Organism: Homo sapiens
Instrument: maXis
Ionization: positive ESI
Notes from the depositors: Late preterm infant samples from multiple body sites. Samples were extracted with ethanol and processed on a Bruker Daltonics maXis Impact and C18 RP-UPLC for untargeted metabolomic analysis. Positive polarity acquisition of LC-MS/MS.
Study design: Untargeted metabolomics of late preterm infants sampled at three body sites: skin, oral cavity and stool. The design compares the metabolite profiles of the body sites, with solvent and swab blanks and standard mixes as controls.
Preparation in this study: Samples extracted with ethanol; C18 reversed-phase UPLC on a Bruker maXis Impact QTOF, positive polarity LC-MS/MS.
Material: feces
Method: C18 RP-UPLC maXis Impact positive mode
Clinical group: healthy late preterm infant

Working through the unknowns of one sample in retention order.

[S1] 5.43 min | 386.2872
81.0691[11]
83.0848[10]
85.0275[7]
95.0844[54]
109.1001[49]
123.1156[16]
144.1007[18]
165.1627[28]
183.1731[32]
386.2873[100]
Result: Likely formula C21H39NO5 ([M+H]+, ion C21H40NO5+).
Annotated peaks: m/z 386.2873 precursor; m/z 183.1731 C12H23O+; m/z 165.1627 C12H21+; m/z 144.1007 C7H14NO2+; m/z 123.1156 C9H15+; m/z 109.1001 C8H13+; m/z 95.0844 C7H11+; m/z 85.0275 C4H5O2+; m/z 83.0848 C6H11+; m/z 81.0691 C6H9+

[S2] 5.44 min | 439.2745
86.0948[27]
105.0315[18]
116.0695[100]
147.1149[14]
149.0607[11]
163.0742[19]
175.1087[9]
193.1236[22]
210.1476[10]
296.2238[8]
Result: Fragments with one fitting formula: 116.0695 C5H10NO2+, 86.0948 C5H12N+. Possible markers: 86.0948 (leucine or isoleucine immonium).

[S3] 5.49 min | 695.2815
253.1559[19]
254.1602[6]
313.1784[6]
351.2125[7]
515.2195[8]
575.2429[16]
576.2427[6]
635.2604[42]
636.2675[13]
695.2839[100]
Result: Ion formula probably C32H48NaO15+. A better scan would help confirm this.
Annotated peaks: m/z 695.2839 precursor; m/z 575.2429 C28H40NaO11+; m/z 515.2195 C24H35O12+; m/z 253.1559 C16H22NaO+

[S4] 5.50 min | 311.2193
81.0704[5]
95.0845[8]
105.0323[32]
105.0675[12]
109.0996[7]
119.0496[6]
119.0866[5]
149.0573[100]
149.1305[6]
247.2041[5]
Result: Composition C18H31O4+; not identified further. A better scan would help confirm this. Much of the strong signal is not assigned to this ion.

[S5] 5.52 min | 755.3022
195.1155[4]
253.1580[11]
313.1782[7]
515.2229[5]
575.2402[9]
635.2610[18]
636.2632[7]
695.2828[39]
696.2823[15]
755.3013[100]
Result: Mass differences fit C2H4O2 to 695.2828, C6H12O6 to 575.2402.

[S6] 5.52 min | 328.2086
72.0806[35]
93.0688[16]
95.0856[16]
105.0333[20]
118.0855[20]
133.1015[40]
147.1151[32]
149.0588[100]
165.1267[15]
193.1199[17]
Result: Composition C17H30NO5+; not identified further. A better scan would help confirm this.
Annotated peaks: m/z 165.1267 C11H17O+; m/z 149.0588 C9H9O2+; m/z 133.1015 C10H13+; m/z 118.0855 C5H12NO2+; m/z 105.0333 C7H5O+; m/z 95.0856 C7H11+; m/z 93.0688 C7H9+; m/z 72.0806 C4H10N+

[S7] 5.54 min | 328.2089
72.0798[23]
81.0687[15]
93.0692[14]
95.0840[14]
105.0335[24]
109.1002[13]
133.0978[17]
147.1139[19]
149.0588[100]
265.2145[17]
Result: Composition C17H30NO5+; not identified further. A better scan would help confirm this.
Annotated peaks: m/z 149.0588 C9H9O2+; m/z 109.1002 C8H13+; m/z 105.0335 C7H5O+; m/z 95.0840 C7H11+; m/z 93.0692 C7H9+; m/z 81.0687 C6H9+; m/z 72.0798 C4H10N+

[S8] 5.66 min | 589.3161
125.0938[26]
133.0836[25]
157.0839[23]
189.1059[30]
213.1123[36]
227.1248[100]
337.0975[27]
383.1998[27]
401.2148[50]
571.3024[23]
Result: Mass differences fit H2O to 571.3024.

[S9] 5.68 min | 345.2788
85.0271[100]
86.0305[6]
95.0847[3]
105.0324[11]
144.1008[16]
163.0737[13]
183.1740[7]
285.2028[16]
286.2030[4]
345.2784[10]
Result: Ion formula probably C19H38NO4+. What was isolated is the M+1 isotope of that ion.

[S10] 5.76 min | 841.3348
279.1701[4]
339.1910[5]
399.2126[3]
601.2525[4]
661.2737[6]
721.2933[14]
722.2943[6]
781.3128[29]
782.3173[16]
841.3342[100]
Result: Mass differences fit C2H4O2 to 781.3128, C6H12O6 to 661.2737.

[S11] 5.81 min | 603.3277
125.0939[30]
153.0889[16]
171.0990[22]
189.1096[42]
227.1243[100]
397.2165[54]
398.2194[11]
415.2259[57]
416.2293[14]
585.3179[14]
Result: Ion formula probably C30H49O12+. What was isolated is the M+2 isotope of that ion.

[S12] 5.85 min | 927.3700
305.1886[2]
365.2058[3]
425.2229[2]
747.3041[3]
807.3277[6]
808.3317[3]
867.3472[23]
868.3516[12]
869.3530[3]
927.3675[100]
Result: Mass differences fit C2H4O2 to 867.3472, C6H12O6 to 747.3041.

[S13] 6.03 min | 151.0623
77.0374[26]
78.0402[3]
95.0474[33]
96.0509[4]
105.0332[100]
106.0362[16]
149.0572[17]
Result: Likely formula C6H6N4O ([M+H]+, ion C6H7N4O+). A better scan would help confirm this.

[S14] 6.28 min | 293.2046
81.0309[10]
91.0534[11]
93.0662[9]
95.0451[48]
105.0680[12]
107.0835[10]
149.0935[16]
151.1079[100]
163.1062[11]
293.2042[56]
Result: Fragments with one fitting formula: 163.1062 C6H15N2O3+. Formula candidates: C13H29N2O5+ (89% of fragment height).

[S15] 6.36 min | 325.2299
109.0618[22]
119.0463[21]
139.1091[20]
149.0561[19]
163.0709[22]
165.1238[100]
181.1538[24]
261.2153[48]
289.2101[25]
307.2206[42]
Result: Mass differences fit H2O to 307.2206, 2 H2O to 289.2101, CH2O2 + H2O to 261.2153.
